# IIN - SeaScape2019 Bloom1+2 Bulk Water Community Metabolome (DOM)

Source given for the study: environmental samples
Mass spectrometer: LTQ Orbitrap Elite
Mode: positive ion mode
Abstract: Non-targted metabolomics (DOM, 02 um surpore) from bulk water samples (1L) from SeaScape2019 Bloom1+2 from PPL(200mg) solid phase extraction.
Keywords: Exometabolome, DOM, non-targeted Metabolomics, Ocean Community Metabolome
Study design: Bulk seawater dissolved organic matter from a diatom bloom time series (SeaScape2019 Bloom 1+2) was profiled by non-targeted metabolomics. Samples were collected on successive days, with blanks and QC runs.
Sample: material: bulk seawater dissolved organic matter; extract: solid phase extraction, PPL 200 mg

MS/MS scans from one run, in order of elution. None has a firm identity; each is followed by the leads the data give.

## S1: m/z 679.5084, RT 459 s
productMz=679.5098; ab=100; assignment=C36H67N6O6+ precursor / productMz=662.5062; ab=4 / productMz=661.4990; ab=81; assignment=C36H65N6O5+ loss of H2O / productMz=643.4839; ab=2 / productMz=566.4262; ab=18; assignment=C30H56N5O5+ / productMz=565.4431; ab=2 / productMz=549.4153; ab=4; assignment=C34H53N4O2+ / productMz=548.4158; ab=45; assignment=C30H54N5O4+ / productMz=547.4304; ab=3 / productMz=454.3255; ab=11; assignment=C24H44N3O5+ / productMz=453.3429; ab=7; assignment=C24H45N4O4+ / productMz=452.3585; ab=10; assignment=C24H46N5O3+ / productMz=436.3152; ab=4; assignment=C24H42N3O4+ / productMz=435.3319; ab=43; assignment=C24H43N4O3+ / productMz=434.3475; ab=5 / productMz=341.2429; ab=24 / productMz=340.2578; ab=6; assignment=C18H34N3O3+ / productMz=339.2755; ab=11 / productMz=323.2266; ab=3 / productMz=322.2482; ab=63; assignment=C18H32N3O2+ / productMz=321.2637; ab=4 / productMz=228.1590; ab=15; assignment=C12H22NO3+ / productMz=227.1754; ab=4; assignment=C12H23N2O2+ / productMz=226.1913; ab=6; assignment=C12H24N3O+ / productMz=210.1484; ab=3 / productMz=209.1644; ab=44; assignment=C12H21N2O+ / productMz=114.0909; ab=13; assignment=C6H12NO+ / productMz=96.0803; ab=4; assignment=C6H10N+
Annotation: Best ion formula, uncertain: C36H67N6O6+. Likely class: Lactams.

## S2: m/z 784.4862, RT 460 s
productMz=221.1371; ab=1 / productMz=177.1117; ab=16; assignment=C8H17O4+ / productMz=175.0962; ab=3 / productMz=159.1002; ab=1 / productMz=151.0954; ab=2 / productMz=133.0855; ab=80; assignment=C6H13O3+ / productMz=131.0698; ab=7; assignment=C6H11O3+ / productMz=130.0861; ab=2 / productMz=122.0706; ab=1 / productMz=117.0908; ab=3 / productMz=113.0587; ab=1 / productMz=107.0698; ab=11; assignment=C4H11O3+ / productMz=89.0593; ab=100; assignment=C4H9O2+ / productMz=87.0436; ab=17; assignment=C4H7O2+ / productMz=73.0643; ab=2
Annotation: Likely HO-PEG17-OH, OCCOCCOCCOCCOCCOCCOCCOCCOCCOCCOCCOCCOCCOCCOCCOCCOCCO (C34H70O18, [M+NH4]+). Likely class: Organooxygen compounds.
Possible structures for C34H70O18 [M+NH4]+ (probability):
  87% HO-PEG17-OH, OCCOCCOCCOCCOCCOCCOCCOCCOCCOCCOCCOCCOCCOCCOCCOCCOCCO
  13% not listed

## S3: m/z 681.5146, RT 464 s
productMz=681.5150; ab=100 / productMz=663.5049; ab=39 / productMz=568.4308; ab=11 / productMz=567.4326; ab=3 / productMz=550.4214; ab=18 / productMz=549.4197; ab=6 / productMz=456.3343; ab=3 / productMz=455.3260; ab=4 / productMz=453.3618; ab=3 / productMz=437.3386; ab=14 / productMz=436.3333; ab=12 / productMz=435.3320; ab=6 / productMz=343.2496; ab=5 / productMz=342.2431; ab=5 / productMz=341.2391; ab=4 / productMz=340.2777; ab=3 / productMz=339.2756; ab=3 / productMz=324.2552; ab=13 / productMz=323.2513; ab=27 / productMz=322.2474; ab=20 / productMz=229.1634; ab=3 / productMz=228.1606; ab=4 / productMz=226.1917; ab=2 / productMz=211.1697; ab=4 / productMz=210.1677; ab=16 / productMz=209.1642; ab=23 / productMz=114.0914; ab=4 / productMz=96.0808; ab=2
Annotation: Best ion formula, uncertain: C36H67N6O6+. What was isolated is the M+2 isotope of that ion.

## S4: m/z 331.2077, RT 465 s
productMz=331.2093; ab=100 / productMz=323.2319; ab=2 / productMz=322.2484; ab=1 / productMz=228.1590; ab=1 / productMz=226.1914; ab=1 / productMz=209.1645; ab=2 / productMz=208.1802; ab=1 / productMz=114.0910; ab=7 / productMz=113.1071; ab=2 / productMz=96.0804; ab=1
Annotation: The ion is C15H32NaO6+. This ion alone may not settle the call.

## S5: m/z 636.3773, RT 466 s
productMz=205.1077; ab=2 / productMz=177.1117; ab=9; assignment=C8H17O4+ / productMz=175.0964; ab=1 / productMz=161.0804; ab=11; assignment=C7H13O4+ / productMz=133.0855; ab=43; assignment=C6H13O3+ / productMz=131.0699; ab=3 / productMz=117.0541; ab=100; assignment=C5H9O3+ / productMz=107.0697; ab=4; assignment=C4H11O3+ / productMz=103.0753; ab=1 / productMz=103.0385; ab=1 / productMz=89.0592; ab=51; assignment=C4H9O2+ / productMz=87.0436; ab=7; assignment=C4H7O2+ / productMz=73.0643; ab=2 / productMz=73.0280; ab=26; assignment=C3H5O2+ / productMz=59.0488; ab=5; assignment=C3H7O+
Annotation: Likely COC(=O)COCCOCCOCCOCCOCCOCCOCCOCCOCCOCCOCCOCCO (C27H54O15, [M+NH4]+).
Possible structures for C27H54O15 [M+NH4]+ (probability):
  73% COC(=O)COCCOCCOCCOCCOCCOCCOCCOCCOCCOCCOCCOCCO
  6% O=C(O)CCOCCOCCOCCOCCOCCOCCOCCOCCOCCOCCOCCOCCO
  21% not listed

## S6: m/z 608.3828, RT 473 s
productMz=544.3324; ab=1 / productMz=219.1229; ab=2 / productMz=201.1125; ab=2 / productMz=177.1118; ab=7; assignment=C8H17O4+ / productMz=175.0963; ab=5; assignment=C8H15O4+ / productMz=157.0856; ab=5; assignment=C8H13O3+ / productMz=145.0863; ab=1 / productMz=139.0759; ab=2 / productMz=134.0896; ab=1 / productMz=133.0855; ab=34; assignment=C6H13O3+ / productMz=131.0700; ab=16; assignment=C6H11O3+ / productMz=122.0714; ab=1 / productMz=117.0905; ab=5; assignment=C6H13O2+ / productMz=117.0547; ab=1 / productMz=115.0756; ab=1 / productMz=113.0593; ab=29; assignment=C6H9O2+ / productMz=107.0697; ab=4; assignment=C4H11O3+ / productMz=103.0757; ab=1 / productMz=101.0599; ab=1 / productMz=97.0649; ab=2 / productMz=95.0488; ab=3 / productMz=90.0632; ab=1 / productMz=89.0592; ab=43; assignment=C4H9O2+ / productMz=88.0470; ab=5 / productMz=87.0436; ab=100; assignment=C4H7O2+ / productMz=73.0644; ab=3 / productMz=73.0281; ab=5; assignment=C3H5O2+ / productMz=59.0494; ab=1
Annotation: Likely HO-PEG13-OH, OCCOCCOCCOCCOCCOCCOCCOCCOCCOCCOCCOCCOCCO (C26H54O14, [M+NH4]+). Likely class: Organooxygen compounds.
Possible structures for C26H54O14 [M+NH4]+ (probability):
  79% HO-PEG13-OH, OCCOCCOCCOCCOCCOCCOCCOCCOCCOCCOCCOCCOCCO
  21% not listed

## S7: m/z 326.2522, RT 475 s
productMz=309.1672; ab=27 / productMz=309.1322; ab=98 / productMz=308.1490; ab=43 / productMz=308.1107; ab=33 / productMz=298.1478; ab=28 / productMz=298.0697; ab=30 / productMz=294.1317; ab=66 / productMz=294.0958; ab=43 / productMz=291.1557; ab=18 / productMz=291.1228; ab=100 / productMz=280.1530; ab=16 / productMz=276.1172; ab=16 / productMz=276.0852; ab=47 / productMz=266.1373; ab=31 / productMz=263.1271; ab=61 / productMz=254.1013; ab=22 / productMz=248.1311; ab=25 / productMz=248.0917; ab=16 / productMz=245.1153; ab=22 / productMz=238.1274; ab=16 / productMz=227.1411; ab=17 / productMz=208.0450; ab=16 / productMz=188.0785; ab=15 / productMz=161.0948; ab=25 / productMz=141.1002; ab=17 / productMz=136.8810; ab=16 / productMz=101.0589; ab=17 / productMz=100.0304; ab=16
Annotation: Best ion formula, uncertain: C15H36NO6+. The call may need more than this one scan.

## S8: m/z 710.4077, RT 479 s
productMz=674.3834; ab=21 / productMz=656.3787; ab=32; assignment=C37H54NO9+ loss of 3 H2O / productMz=551.3359; ab=24; assignment=C34H47O6+ / productMz=436.2318; ab=16; assignment=C23H34NO7+ / productMz=367.2115; ab=15; assignment=C20H31O6+ / productMz=359.2214; ab=31; assignment=C22H31O4+ / productMz=349.2001; ab=96; assignment=C20H29O5+ / productMz=341.2091; ab=33; assignment=C22H29O3+ / productMz=323.2002; ab=29; assignment=C22H27O2+ / productMz=193.1218; ab=45; assignment=C12H17O2+ / productMz=175.1113; ab=100; assignment=C12H15O+ / productMz=172.0963; ab=29; assignment=C8H14NO3+ / productMz=165.1270; ab=73; assignment=C11H17O+ / productMz=161.0959; ab=16; assignment=C11H13O+ / productMz=157.0856; ab=65; assignment=C8H13O3+ / productMz=147.1165; ab=57; assignment=C11H15+ / productMz=139.0750; ab=69; assignment=C8H11O2+ / productMz=137.0962; ab=16; assignment=C9H13O+ / productMz=119.0851; ab=16; assignment=C9H11+ / productMz=111.0800; ab=16; assignment=C7H11O+ / productMz=111.0438; ab=18; assignment=C6H7O2+ / productMz=109.0643; ab=23; assignment=C7H9O+ / productMz=107.0851; ab=19; assignment=C8H11+ / productMz=95.0488; ab=17; assignment=C6H7O+ / productMz=94.0647; ab=60; assignment=C6H8N+ / productMz=93.0694; ab=49; assignment=C7H9+ / productMz=88.0388; ab=17; assignment=C3H6NO2+ / productMz=70.0284; ab=59; assignment=C3H4NO+
Annotation: Best ion formula, uncertain: C37H60NO12+.

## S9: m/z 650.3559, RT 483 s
productMz=235.1168; ab=1 / productMz=207.1225; ab=2 / productMz=177.1118; ab=2 / productMz=175.0961; ab=1 / productMz=163.0961; ab=2 / productMz=161.0804; ab=12; assignment=C7H13O4+ / productMz=147.1015; ab=1 / productMz=147.0649; ab=7; assignment=C6H11O4+ / productMz=133.0856; ab=9; assignment=C6H13O3+ / productMz=131.0699; ab=4 / productMz=121.0855; ab=2 / productMz=118.0575; ab=1 / productMz=117.0542; ab=100; assignment=C5H9O3+ / productMz=107.0697; ab=2 / productMz=103.0749; ab=4 / productMz=103.0386; ab=51; assignment=C4H7O3+ / productMz=89.0593; ab=9; assignment=C4H9O2+ / productMz=87.0436; ab=12; assignment=C4H7O2+ / productMz=59.0488; ab=6; assignment=C3H7O+
Annotation: Likely COC(=O)COCCOCCOCCOCCOCCOCCOCCOCCOCCOCCOCCOCC(=O)O (C27H52O16, [M+NH4]+). Likely class: Carboxylic acids and derivatives.
Possible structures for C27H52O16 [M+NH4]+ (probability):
  71% COC(=O)COCCOCCOCCOCCOCCOCCOCCOCCOCCOCCOCCOCC(=O)O
  29% not listed

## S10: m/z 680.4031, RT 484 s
productMz=205.1066; ab=3 / productMz=177.1117; ab=9; assignment=C8H17O4+ / productMz=175.0959; ab=1 / productMz=161.0805; ab=12; assignment=C7H13O4+ / productMz=133.0856; ab=44; assignment=C6H13O3+ / productMz=131.0698; ab=3 / productMz=130.0859; ab=1 / productMz=122.0708; ab=1 / productMz=117.0908; ab=3 / productMz=117.0543; ab=100; assignment=C5H9O3+ / productMz=113.0598; ab=1 / productMz=107.0698; ab=4; assignment=C4H11O3+ / productMz=89.0593; ab=50; assignment=C4H9O2+ / productMz=87.0437; ab=9; assignment=C4H7O2+ / productMz=73.0644; ab=2 / productMz=73.0281; ab=26; assignment=C3H5O2+ / productMz=59.0488; ab=5; assignment=C3H7O+
Annotation: [M+NH4]+ of C29H58O16; best candidate, uncertain: COC(=O)COCCOCCOCCOCCOCCOCCOCCOCCOCCOCCOCCOCCOCCO. Likely class: Carboxylic acids and derivatives.
Possible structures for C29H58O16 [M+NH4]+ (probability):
  68% COC(=O)COCCOCCOCCOCCOCCOCCOCCOCCOCCOCCOCCOCCOCCO
  3% O=C(O)CCOCCOCCOCCOCCOCCOCCOCCOCCOCCOCCOCCOCCOCCO
  29% not listed

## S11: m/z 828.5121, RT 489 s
productMz=800.4834; ab=1 / productMz=221.1403; ab=2 / productMz=177.1116; ab=15; assignment=C8H17O4+ / productMz=175.0968; ab=3 / productMz=151.0963; ab=2 / productMz=133.0855; ab=88; assignment=C6H13O3+ / productMz=131.0698; ab=7; assignment=C6H11O3+ / productMz=130.8938; ab=1 / productMz=130.0866; ab=2 / productMz=123.0788; ab=1 / productMz=117.0911; ab=3 / productMz=113.0597; ab=2 / productMz=110.1273; ab=1 / productMz=107.0696; ab=6; assignment=C4H11O3+ / productMz=89.0592; ab=100; assignment=C4H9O2+ / productMz=87.0436; ab=21; assignment=C4H7O2+
Annotation: Likely OCCOCCOCCOCCOCCOCCOCCOCCOCCOCCOCCOCCOCCOCCOCCOCCOCCOCCO (C36H74O19, [M+NH4]+). Likely class: Organooxygen compounds.
Possible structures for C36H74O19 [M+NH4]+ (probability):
  70% OCCOCCOCCOCCOCCOCCOCCOCCOCCOCCOCCOCCOCCOCCOCCOCCOCCOCCO
  30% not listed

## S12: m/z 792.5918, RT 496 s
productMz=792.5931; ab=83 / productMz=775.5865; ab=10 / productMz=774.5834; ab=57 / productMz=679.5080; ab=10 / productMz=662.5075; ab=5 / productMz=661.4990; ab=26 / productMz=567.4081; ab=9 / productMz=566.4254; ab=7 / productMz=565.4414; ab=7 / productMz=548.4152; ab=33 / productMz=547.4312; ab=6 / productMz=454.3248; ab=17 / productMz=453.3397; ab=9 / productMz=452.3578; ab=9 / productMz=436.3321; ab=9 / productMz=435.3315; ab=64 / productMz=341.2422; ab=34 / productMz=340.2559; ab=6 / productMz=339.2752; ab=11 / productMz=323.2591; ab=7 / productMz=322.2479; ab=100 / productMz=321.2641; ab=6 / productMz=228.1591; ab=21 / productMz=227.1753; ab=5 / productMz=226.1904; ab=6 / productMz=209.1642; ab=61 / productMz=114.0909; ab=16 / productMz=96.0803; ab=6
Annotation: Neutral losses: H2O to 774.5834. Low-mass fragments fit 114.0909 C6H12NO+, 96.0803 C6H10N+. Formula: undetermined. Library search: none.

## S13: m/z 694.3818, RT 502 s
productMz=207.1224; ab=2 / productMz=191.0903; ab=1 / productMz=177.1119; ab=3 / productMz=175.0956; ab=2 / productMz=163.0964; ab=2 / productMz=161.0804; ab=11; assignment=C7H13O4+ / productMz=147.0649; ab=7; assignment=C6H11O4+ / productMz=133.0856; ab=13; assignment=C6H13O3+ / productMz=131.0700; ab=5; assignment=C6H11O3+ / productMz=121.0858; ab=2 / productMz=121.0490; ab=1 / productMz=117.0905; ab=2 / productMz=117.0542; ab=100; assignment=C5H9O3+ / productMz=107.0700; ab=2 / productMz=103.0749; ab=4 / productMz=103.0385; ab=52; assignment=C4H7O3+ / productMz=89.0592; ab=12; assignment=C4H9O2+ / productMz=87.0436; ab=21; assignment=C4H7O2+ / productMz=73.0645; ab=1 / productMz=59.0488; ab=5; assignment=C3H7O+
Annotation: [M+NH4]+ of C29H56O17; best candidate, uncertain: COC(=O)COCCOCCOCCOCCOCCOCCOCCOCCOCCOCCOCCOCCOCC(=O)O.
Possible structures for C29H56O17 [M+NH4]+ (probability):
  62% COC(=O)COCCOCCOCCOCCOCCOCCOCCOCCOCCOCCOCCOCCOCC(=O)O
  38% not listed

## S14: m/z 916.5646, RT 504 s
productMz=177.1114; ab=15; assignment=C8H17O4+ / productMz=175.0959; ab=3 / productMz=151.0959; ab=1 / productMz=133.0854; ab=84; assignment=C6H13O3+ / productMz=131.0700; ab=8; assignment=C6H11O3+ / productMz=130.0858; ab=1 / productMz=117.0908; ab=5; assignment=C6H13O2+ / productMz=115.0749; ab=1 / productMz=113.0591; ab=3 / productMz=107.0698; ab=7; assignment=C4H11O3+ / productMz=89.0592; ab=100; assignment=C4H9O2+ / productMz=87.0436; ab=25; assignment=C4H7O2+ / productMz=73.0279; ab=1
Annotation: Likely OCCOCCOCCOCCOCCOCCOCCOCCOCCOCCOCCOCCOCCOCCOCCOCCOCCOCCOCCOCCO (C40H82O21, [M+NH4]+). Likely class: Organooxygen compounds.
Possible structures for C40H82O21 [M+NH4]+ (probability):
  77% OCCOCCOCCOCCOCCOCCOCCOCCOCCOCCOCCOCCOCCOCCOCCOCCOCCOCCOCCOCCO
  23% not listed

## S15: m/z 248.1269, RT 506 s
productMz=248.1274; ab=14; assignment=C14H18NO3+ precursor / productMz=230.1171; ab=45; assignment=C14H16NO2+ loss of H2O / productMz=167.0336; ab=2 / productMz=166.0495; ab=2 / productMz=149.0230; ab=61; assignment=C8H5O3+ loss of C6H13N / productMz=148.0390; ab=100; assignment=C8H6NO2+ / productMz=100.1117; ab=17; assignment=C6H14N+ / productMz=83.0852; ab=14; assignment=C6H11+
Annotation: Likely 2-(cyclohexylcarbamoyl)benzoic acid, O=C(O)c1ccccc1C(=O)NC1CCCCC1 (C14H17NO3, [M+H]+). Likely class: Benzene and substituted derivatives.
Possible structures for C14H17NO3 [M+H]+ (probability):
  76% 2-(cyclohexylcarbamoyl)benzoic acid, O=C(O)c1ccccc1C(=O)NC1CCCCC1
  24% not listed
